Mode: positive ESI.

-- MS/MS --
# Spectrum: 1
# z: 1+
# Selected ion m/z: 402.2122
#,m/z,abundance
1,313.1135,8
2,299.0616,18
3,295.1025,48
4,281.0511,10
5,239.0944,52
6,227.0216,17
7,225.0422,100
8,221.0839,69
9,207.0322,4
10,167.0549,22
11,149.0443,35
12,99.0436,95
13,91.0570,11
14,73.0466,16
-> By mass alone: 149.0443 C5H9O5+, 99.0436 C5H7O2+. Elutes at 33.8 min.

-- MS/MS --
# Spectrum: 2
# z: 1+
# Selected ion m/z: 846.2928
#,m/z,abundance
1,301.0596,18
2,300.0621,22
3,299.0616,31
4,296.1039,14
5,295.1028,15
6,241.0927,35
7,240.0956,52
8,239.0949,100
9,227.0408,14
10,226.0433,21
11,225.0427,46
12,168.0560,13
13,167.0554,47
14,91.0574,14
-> Reads as siloxane background ion. Confidence 0.95. Elutes at 33.8 min.

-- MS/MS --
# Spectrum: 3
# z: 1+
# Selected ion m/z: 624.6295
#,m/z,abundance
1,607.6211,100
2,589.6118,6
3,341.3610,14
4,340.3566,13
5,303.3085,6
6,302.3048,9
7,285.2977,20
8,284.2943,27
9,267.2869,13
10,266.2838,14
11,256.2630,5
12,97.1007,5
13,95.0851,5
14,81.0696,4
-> The ion is C40H82NO3+. Elutes at 33.8 min.

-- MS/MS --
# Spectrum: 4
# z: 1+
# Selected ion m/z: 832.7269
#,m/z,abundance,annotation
1,773.5133,9,
2,649.5197,35,
3,627.5307,3,
4,341.3063,3,
5,186.0776,11,
6,185.0764,17,
7,184.0732,100,C5H15NO4P+
8,146.9816,17,
9,124.9994,2,
10,86.0962,14,C5H12N+
-> Tentatively the lipid SM 42:1;O2 (C47H95N2O6P, [M+NH4]+). This ion alone may not settle the call. Confidence 0.50. Elutes at 33.9 min.

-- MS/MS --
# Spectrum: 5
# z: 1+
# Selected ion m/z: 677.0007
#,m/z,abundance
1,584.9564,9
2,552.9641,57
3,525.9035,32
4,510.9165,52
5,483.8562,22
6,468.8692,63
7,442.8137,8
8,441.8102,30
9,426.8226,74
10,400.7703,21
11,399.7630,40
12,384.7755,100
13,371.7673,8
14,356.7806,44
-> Reads as inorganic or metal-containing ion. Confidence 0.80. Elutes at 33.9 min.

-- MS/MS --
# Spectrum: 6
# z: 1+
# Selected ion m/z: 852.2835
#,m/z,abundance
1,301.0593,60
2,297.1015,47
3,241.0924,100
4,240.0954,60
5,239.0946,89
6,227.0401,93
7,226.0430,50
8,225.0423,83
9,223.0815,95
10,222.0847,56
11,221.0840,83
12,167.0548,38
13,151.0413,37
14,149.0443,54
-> By mass alone: 149.0443 C5H9O5+. Elutes at 33.9 min.

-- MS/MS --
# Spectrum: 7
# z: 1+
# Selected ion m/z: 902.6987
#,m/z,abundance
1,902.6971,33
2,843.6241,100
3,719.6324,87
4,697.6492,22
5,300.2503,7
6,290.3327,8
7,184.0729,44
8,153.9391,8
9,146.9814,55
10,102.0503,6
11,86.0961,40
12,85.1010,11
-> Precursor loses C3H9N to 843.6241. By mass alone: 86.0961 C5H12N+, 85.1010 C6H13+. Elutes at 33.9 min.

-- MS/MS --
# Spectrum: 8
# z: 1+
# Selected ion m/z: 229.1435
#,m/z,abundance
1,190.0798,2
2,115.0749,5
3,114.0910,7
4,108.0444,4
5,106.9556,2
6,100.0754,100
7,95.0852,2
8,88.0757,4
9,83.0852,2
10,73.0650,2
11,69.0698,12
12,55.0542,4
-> By mass alone: 69.0698 C5H9+. Elutes at 33.9 min.

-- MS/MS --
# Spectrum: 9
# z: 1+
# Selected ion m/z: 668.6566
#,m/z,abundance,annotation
1,653.6044,3,
2,650.6432,100,C42H84NO3+ (loss of H2O)
3,632.6323,13,C42H82NO2+ (loss of 2 H2O)
4,368.3879,24,C24H50NO+
5,326.0709,4,
6,318.3000,27,C18H40NO3+
7,300.2889,69,C18H38NO2+
8,292.3014,3,
9,282.2784,77,C18H36NO+
10,265.2520,19,C18H33O+
11,264.2680,48,C18H34N+
12,252.2693,5,
13,109.1005,4,
14,79.9828,3,
-> Probably Cer 42:0;O3, C42H85NO4, as [M+H]+. Confidence 0.72. Elutes at 33.9 min.

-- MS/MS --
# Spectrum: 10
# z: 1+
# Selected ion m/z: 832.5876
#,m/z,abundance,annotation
1,773.5150,7,
2,649.5192,30,
3,355.0706,11,C19H16O5P+
4,299.0622,9,
5,239.0951,8,
6,225.0425,9,
7,221.0845,10,
8,186.0779,8,
9,185.0766,16,
10,184.0731,100,C5H15NO4P+
11,167.0554,6,
12,149.0447,7,C5H9O5+
13,146.9816,13,
14,86.0962,8,C5H12N+
-> Likely formula C48H82NO8P ([M+H]+, ion C48H83NO8P+). A better scan would help confirm this. Confidence 0.81. Elutes at 33.9 min.

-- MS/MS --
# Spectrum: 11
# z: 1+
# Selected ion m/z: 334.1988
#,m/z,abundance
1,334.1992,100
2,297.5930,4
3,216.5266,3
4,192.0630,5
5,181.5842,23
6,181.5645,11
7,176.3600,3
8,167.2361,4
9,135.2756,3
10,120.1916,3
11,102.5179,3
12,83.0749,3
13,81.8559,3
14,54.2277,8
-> Tentative composition C17H29NNaO4+. This ion alone may not settle the call. Elutes at 33.9 min.

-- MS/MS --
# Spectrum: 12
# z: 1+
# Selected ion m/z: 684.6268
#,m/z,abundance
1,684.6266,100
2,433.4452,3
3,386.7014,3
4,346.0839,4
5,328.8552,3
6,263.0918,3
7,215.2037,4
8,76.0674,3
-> The ion is C43H83NNaO3+. This ion alone may not settle the call. Elutes at 33.9 min.

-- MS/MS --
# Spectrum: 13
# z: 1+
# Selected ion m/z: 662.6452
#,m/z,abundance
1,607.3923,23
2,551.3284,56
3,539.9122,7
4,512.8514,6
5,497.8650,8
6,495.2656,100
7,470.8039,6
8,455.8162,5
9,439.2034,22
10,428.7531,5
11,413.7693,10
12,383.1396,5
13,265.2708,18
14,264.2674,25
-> The ion is C43H84NO3+. A better scan would help confirm this. Much of the strong signal is not assigned to this ion. Elutes at 34.0 min.

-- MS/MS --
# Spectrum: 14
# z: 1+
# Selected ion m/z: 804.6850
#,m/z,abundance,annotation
1,745.4845,12,
2,621.4885,55,
3,607.3947,3,
4,599.5025,5,
5,551.3287,3,
6,495.2693,3,
7,489.2365,3,
8,334.3548,2,
9,313.2745,4,
10,185.0770,5,
11,184.0732,100,C5H15NO4P+
12,146.9816,24,
13,124.9996,2,
14,86.0962,13,C5H12N+
-> Likely formula C46H94NO7P ([M+H]+, ion C46H95NO7P+). A better scan would help confirm this. Confidence 0.78. Elutes at 34.0 min.

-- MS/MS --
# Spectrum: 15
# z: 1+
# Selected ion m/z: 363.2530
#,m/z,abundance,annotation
1,228.9968,4,
2,218.9259,3,
3,206.0920,3,
4,149.0229,100,C8H5O3+
5,95.0856,4,C7H11+
6,57.0697,21,C4H9+
-> [M+H]+ of C22H34O4; a weak lead is Diheptyl phthalate, CCCCCCCOC(=O)c1ccccc1C(=O)OCCCCCCC or something close to it. Class: Benzene and substituted derivatives. Confidence 0.63. Elutes at 34.0 min.
Structure candidates for C22H34O4 [M+H]+, most likely first: Diisoheptyl phthalate, CC(C)CCCCOC(=O)c1ccccc1C(=O)OCCCCC(C)C, p=0.30; Diheptyl phthalate, CCCCCCCOC(=O)c1ccccc1C(=O)OCCCCCCC, p=0.13; bis(4,4-dimethylpentyl) benzene-1,2-dicarboxylate, CC(C)(C)CCCOC(=O)c1ccccc1C(=O)OCCCC(C)(C)C, p=0.08; bis(2-ethylpentyl) benzene-1,2-dicarboxylate, CCCC(CC)COC(=O)c1ccccc1C(=O)OCC(CC)CCC, p=0.05; bis(4-methylhexyl) benzene-1,2-dicarboxylate, CCC(C)CCCOC(=O)c1ccccc1C(=O)OCCCC(C)CC, p=0.05; not listed, p=0.39

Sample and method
Source: Homo sapiens
Instrument: Orbitrap Eclipse
Study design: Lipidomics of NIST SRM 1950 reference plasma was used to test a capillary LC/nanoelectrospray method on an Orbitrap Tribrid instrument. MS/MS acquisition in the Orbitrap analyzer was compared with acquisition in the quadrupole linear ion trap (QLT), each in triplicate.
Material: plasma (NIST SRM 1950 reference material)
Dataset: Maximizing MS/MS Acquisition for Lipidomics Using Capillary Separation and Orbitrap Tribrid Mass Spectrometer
Keywords: lipidomics, nanoLC, tribrid instrument
MassIVE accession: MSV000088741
